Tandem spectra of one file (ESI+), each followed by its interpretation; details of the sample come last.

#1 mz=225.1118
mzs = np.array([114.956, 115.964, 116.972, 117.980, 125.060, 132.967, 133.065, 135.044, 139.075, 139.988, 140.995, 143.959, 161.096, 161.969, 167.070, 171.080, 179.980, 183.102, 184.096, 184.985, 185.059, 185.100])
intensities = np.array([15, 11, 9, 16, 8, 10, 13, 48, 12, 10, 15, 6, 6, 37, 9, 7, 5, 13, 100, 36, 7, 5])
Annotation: Ion formula probably C12H17O4+. Some main peaks are unassigned, so the spectrum may be mixed. RT = 669 s

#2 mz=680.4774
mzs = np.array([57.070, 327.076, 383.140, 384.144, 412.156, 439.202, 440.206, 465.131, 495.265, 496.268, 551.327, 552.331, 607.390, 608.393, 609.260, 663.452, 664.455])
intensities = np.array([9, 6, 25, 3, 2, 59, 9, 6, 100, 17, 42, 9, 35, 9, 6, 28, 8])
label = ["C4H9+", "", "C22H24O4P+", "", "", "C26H32O4P+", "", "", "C30H40O4P+ (loss of C12H27N)", "", "C34H48O4P+ (loss of C8H19N)", "", "C38H56O4P+ (loss of C4H11N)", "", "", "C42H64O4P+ (loss of NH3)", ""]
Annotation: [M+NH4]+ of C42H63O4P, probably Tris(2,4-di-tert-butylphenyl)phosphate, CC(C)(C)c1ccc(OP(=O)(Oc2ccc(C(C)(C)C)cc2C(C)(C)C)Oc2ccc(C(C)(C)C)cc2C(C)(C)C)c(C(C)(C)C)c1. Class: Organic phosphoric acids and derivatives. Confidence 0.86. RT = 672 s.
Chance of each structure for C42H63O4P [M+NH4]+: 0.86 Tris(2,4-di-tert-butylphenyl)phosphate, CC(C)(C)c1ccc(OP(=O)(Oc2ccc(C(C)(C)C)cc2C(C)(C)C)Oc2ccc(C(C)(C)C)cc2C(C)(C)C)c(C(C)(C)C)c1; 0.14 not listed

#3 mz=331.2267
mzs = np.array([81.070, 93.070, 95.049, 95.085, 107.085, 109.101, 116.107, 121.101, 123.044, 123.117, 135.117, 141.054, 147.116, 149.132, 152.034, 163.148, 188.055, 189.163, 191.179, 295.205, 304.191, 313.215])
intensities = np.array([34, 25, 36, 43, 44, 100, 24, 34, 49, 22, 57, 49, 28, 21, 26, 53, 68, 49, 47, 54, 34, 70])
label = ["C6H9+", "C7H9+", "C6H7O+", "C7H11+", "C8H11+", "C8H13+", "", "C9H13+", "C7H7O2+", "C9H15+", "C10H15+ (loss of C11H16O3)", "C7H9O3+ (loss of C14H22)", "C11H15+ (loss of C10H16O3)", "C11H17+ (loss of C10H14O3)", "", "C12H19+ (loss of C9H12O3)", "", "C14H21+ (loss of C7H10O3)", "C14H23+ (loss of C7H8O3)", "C21H27O+ (loss of 2 H2O)", "", "C21H29O2+ (loss of H2O)"]
Annotation: Ion C21H31O3+, likely [M+H]+ of C21H30O3; structure open. Class: Prenol lipids. Confidence 0.86. RT = 670 s

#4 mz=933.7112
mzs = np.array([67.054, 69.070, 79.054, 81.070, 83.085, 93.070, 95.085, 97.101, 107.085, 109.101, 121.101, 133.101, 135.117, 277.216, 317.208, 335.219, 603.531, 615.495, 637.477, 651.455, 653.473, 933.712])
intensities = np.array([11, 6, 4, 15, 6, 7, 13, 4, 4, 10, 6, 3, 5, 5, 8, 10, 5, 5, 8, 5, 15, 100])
label = ["C5H7+", "C5H9+", "C6H7+", "C6H9+", "C6H11+", "C7H9+", "C7H11+", "C7H13+", "C8H11+", "C8H13+", "C9H13+", "C10H13+", "C10H15+", "C18H29O2+", "C18H30NaO3+", "C18H32NaO4+", "C37H72NaO4+", "", "C39H66NaO5+", "", "C39H66NaO6+", "C57H98NaO8+ precursor"]
Annotation: Ion formula probably C57H98NaO8+. RT = 666 s

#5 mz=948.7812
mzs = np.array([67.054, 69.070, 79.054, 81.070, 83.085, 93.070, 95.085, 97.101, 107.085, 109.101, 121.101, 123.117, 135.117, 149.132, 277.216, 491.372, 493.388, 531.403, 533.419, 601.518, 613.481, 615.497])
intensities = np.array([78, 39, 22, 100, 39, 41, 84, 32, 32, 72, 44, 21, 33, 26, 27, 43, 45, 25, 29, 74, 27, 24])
label = ["C5H7+", "C5H9+", "C6H7+", "C6H9+", "C6H11+", "C7H9+", "C7H11+", "C7H13+", "C8H11+", "C8H13+", "C9H13+", "C9H15+", "C10H15+", "C11H17+", "C18H29O2+", "C30H51O5+", "C30H53O5+", "C33H55O5+", "C33H57O5+", "C39H69O4+", "", "C39H67O5+"]
Annotation: Ion formula probably C57H106NO9+. RT = 667 s

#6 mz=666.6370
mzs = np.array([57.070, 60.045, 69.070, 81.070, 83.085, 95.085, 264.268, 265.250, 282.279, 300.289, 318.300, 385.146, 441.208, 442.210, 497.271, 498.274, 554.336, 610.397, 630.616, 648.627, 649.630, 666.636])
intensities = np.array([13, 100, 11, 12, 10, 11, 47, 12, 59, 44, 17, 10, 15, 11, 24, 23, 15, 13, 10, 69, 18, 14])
label = ["C4H9+", "C2H6NO+", "C5H9+", "C6H9+", "C6H11+", "C7H11+", "C18H34N+", "", "C18H36NO+", "C18H38NO2+", "C18H40NO3+", "", "", "", "", "", "", "", "C42H80NO2+ (loss of 2 H2O)", "C42H82NO3+ (loss of H2O)", "", "C42H84NO4+ precursor"]
Annotation: Tentatively the lipid Cer 42:1;O3 (C42H83NO4, [M+H]+). Confidence 0.51. RT = 671 s

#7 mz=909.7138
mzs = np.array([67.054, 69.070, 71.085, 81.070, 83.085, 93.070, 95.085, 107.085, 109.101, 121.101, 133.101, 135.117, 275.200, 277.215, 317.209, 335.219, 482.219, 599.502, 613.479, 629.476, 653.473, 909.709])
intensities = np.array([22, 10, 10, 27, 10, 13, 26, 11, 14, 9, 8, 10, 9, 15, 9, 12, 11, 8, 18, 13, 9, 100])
label = ["C5H7+", "C5H9+", "C5H11+", "C6H9+", "C6H11+", "C7H9+", "C7H11+", "C8H11+", "C8H13+", "C9H13+", "C10H13+", "C10H15+", "C18H27O2+", "C18H29O2+", "C18H30NaO3+", "C18H32NaO4+", "", "C39H67O4+", "C37H66NaO5+", "", "C39H66NaO6+", "C55H98NaO8+ precursor"]
Annotation: Ion formula probably C55H98NaO8+. RT = 670 s

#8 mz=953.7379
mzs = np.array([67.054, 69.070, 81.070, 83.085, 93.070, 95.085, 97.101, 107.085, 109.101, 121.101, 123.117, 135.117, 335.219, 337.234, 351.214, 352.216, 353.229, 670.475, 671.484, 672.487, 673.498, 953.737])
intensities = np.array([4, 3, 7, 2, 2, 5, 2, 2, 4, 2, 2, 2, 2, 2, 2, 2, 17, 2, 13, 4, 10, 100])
label = ["C5H7+", "C5H9+", "C6H9+", "C6H11+", "C7H9+", "C7H11+", "C7H13+", "C8H11+", "C8H13+", "C9H13+", "C9H15+", "C10H15+", "C18H32NaO4+", "C18H34NaO4+", "C18H32NaO5+", "", "C18H34NaO5+", "", "C39H68NaO7+", "", "C39H70NaO7+", "C57H102NaO9+ precursor"]
Annotation: Ion formula probably C57H102NaO9+. RT = 667 s

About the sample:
Instrument: Q Exactive
Method: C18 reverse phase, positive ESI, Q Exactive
Run type: pooled QC
Data set: Chemical and Genetic Fungal Diversity
Accession: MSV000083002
